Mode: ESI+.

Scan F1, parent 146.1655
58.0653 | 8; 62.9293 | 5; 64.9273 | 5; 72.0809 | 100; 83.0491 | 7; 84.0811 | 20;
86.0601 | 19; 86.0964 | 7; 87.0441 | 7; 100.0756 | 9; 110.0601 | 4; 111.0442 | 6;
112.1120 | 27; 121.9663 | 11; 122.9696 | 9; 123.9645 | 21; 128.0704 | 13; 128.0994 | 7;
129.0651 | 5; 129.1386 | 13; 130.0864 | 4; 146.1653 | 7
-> Likely spermidine, NCCCCNCCCN (C7H19N3, [M+H]+). A better scan would help confirm this. Estimated probability 0.84. Retention time: 795 s.
Candidates for C7H19N3 [M+H]+, with the chance of each: 84% spermidine, NCCCCNCCCN; 16% something else

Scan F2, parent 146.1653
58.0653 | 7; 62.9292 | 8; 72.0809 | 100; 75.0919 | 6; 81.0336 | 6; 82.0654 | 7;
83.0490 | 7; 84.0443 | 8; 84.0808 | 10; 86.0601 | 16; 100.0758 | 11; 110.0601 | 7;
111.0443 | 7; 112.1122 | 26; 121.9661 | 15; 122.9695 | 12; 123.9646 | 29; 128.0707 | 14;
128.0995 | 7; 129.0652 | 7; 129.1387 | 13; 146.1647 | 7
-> Ion formula C7H20N3+; adduct and structure open. A better scan would help confirm this. Retention time: 822 s.

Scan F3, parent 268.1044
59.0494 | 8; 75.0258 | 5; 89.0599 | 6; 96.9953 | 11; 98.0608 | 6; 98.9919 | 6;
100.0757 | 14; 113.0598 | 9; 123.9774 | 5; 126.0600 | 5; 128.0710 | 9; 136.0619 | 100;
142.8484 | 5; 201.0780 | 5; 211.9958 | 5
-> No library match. Formula candidates: C10H14N5O4+ (score 0.79, explains 53%). If right, neutral C10H13N5O4, [M+H]+. Precursor loses C5H8O4 to 136.0619. Fragments with one fitting formula: 136.0619 C5H6N5+, 113.0598 C6H9O2+, 100.0757 C5H10NO+. Retention time: 856 s.

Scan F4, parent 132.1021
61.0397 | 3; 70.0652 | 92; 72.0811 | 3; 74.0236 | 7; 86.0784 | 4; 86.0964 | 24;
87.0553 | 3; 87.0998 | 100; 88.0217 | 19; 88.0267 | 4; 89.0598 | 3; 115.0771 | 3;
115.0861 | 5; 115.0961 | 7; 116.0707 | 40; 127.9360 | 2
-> C6H14NO2+; most likely C6H13NO2 as [M+H]+. No structure assigned. Likely class: Carboxylic acids and derivatives. Estimated probability 0.99. Retention time: 862 s.
Candidates for C6H13NO2 [M+H]+, with the chance of each: 37% Leucine, CC(C)CC(N)C(=O)O; 5% Isoleucine, CCC(C)C(N)C(=O)O; 58% something else

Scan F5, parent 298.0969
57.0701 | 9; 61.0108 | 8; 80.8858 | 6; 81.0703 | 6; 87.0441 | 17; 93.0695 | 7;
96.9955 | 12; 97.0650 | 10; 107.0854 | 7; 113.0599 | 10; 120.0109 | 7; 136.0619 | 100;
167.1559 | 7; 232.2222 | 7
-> [M+H]+ of C11H15N5O3S; probably 5'-methylthioadenosine, CSCC1OC(n2cnc3c(N)ncnc32)C(O)C1O or a near isomer. Estimated probability 0.72. Retention time: 870 s.
Candidates for C11H15N5O3S [M+H]+, with the chance of each: 21% 5'-methylthioadenosine, CSCC1OC(n2cnc3c(N)ncnc32)C(O)C1O; 79% something else

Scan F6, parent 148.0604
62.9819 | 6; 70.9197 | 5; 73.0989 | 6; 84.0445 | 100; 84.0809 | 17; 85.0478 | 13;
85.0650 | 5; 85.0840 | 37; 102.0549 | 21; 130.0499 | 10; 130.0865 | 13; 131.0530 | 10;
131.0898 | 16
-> Assigned ions: 130.0499 C5H8NO3+, 102.0549 C4H8NO2+, 84.0445 C4H6NO+. [M+H]+ of C5H9NO4; probably glutamic acid, NC(CCC(=O)O)C(=O)O or a near isomer. Likely class: Carboxylic acids and derivatives. Estimated probability 0.80. Retention time: 876 s.
Candidates for C5H9NO4 [M+H]+, with the chance of each: 46% glutamic acid, NC(CCC(=O)O)C(=O)O; 54% something else

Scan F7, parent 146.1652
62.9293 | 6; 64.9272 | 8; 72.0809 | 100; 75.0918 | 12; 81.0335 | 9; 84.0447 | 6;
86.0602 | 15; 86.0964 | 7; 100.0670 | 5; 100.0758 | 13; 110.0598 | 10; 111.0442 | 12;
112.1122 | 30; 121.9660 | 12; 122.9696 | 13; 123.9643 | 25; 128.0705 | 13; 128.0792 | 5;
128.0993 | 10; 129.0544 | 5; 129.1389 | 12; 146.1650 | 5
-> Ion formula C7H20N3+; adduct and structure open. A better scan would help confirm this. Retention time: 919 s.

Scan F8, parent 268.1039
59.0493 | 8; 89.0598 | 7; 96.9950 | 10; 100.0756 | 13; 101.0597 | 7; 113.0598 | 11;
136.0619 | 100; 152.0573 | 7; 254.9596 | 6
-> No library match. Formula candidates: C10H14N5O4+ (score 0.67, explains 75%). If right, neutral C10H13N5O4, [M+H]+. Precursor loses C5H8O4 to 136.0619. Fragments with one fitting formula: 136.0619 C5H6N5+, 113.0598 C6H9O2+, 100.0756 C5H10NO+. Retention time: 927 s.

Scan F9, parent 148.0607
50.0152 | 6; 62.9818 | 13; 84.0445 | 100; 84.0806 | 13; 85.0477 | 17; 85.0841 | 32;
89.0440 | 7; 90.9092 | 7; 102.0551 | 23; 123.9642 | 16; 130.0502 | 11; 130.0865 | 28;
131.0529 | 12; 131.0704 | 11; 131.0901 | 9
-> [M+H]+ of C5H9NO4; probably glutamic acid, NC(CCC(=O)O)C(=O)O or a near isomer. Retention time: 949 s.

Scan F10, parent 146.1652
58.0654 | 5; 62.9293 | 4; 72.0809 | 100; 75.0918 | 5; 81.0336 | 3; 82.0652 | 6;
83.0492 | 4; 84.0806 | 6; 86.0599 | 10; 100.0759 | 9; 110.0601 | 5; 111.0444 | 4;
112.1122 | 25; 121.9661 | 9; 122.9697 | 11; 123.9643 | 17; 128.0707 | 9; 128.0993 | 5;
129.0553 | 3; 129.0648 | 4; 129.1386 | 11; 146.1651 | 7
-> Likely spermidine, NCCCCNCCCN (C7H19N3, [M+H]+). Likely class: Organonitrogen compounds. A better scan would help confirm this. Estimated probability 0.86. Retention time: 959 s.
Candidates for C7H19N3 [M+H]+, with the chance of each: 86% spermidine, NCCCCNCCCN; 14% something else

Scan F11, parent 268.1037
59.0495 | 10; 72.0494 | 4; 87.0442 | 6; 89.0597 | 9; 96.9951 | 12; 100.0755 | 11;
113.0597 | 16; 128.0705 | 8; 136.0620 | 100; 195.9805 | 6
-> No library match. Formula candidates: C10H14N5O4+ (score 0.28, explains 78%). Precursor loses C5H8O4 to 136.0620. Fragments with one fitting formula: 136.0620 C5H6N5+, 113.0597 C6H9O2+, 100.0755 C5H10NO+. Retention time: 969 s.

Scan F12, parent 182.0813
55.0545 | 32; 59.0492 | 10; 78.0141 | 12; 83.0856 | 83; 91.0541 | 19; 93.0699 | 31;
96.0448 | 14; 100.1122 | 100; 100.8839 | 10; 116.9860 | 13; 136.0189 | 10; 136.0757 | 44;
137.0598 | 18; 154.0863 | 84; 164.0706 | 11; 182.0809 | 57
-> Ion formula C9H12NO3+; adduct and structure open. Estimated probability 1.00. Retention time: 1004 s.
Candidates for C9H11NO3 [M+H]+, with the chance of each: 16% Tyrosine, NC(Cc1ccc(O)cc1)C(=O)O; 5% CC12C(=O)N=C(O)C1C1CCC2O1; 79% something else

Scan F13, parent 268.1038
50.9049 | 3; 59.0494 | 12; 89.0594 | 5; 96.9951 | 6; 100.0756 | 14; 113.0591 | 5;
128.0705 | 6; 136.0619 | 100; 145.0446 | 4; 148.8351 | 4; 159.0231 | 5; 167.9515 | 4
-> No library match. Formula candidates: C10H14N5O4+ (score 0.35, explains 59%). Precursor loses C5H8O4 to 136.0619. Fragments with one fitting formula: 136.0619 C5H6N5+, 100.0756 C5H10NO+, 59.0494 C3H7O+. Retention time: 1030 s.

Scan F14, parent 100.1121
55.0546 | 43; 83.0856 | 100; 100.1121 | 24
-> Ion formula C6H14N+; adduct and structure open. Estimated probability 1.00. Retention time: 1038 s.

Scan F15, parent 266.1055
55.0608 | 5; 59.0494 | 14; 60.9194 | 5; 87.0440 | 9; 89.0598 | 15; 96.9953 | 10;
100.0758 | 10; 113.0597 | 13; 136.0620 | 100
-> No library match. No confident formula. Fragments with one fitting formula: 136.0620 C5H6N5+, 89.0598 C4H9O2+, 59.0494 C3H7O+. Retention time: 1053 s.

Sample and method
Organism or sample type: Mus musculus
MS platform: Q Exactive
Sample metadata: material: bone marrow-derived macrophages; method: Q Exactive; 13C6-glucose labelling
Study: Hexokinase BMDM Metabolomics fully labeled carbon glucose
